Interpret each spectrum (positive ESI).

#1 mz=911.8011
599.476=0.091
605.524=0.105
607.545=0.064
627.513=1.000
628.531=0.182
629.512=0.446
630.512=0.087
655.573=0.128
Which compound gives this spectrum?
Ion formula C57H108NaO6+; adduct and structure open. This scan alone may not settle the call. Elutes at 1763 s.

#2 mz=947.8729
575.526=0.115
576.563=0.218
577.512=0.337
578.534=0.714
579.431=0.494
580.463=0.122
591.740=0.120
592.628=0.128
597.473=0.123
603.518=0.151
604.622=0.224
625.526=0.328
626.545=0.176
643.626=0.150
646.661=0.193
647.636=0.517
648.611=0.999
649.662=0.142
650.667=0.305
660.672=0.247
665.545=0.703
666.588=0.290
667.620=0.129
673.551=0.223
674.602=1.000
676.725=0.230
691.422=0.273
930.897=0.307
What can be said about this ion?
Ion formula probably C59H115N2O6+. This scan alone may not settle the call. Elutes at 1764 s.

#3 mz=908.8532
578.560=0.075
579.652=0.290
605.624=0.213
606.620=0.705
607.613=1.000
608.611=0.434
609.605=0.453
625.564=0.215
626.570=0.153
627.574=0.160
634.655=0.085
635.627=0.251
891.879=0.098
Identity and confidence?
Ion formula C57H112NO6+; adduct and structure open. The selected precursor is its M+2 isotope peak. Estimated probability 0.92. Elutes at 1765 s.

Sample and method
Instrument: LTQ Velos ETD
Run type: pooled QC
Method: LC-MS/MS lipidomics positive mode
Dataset: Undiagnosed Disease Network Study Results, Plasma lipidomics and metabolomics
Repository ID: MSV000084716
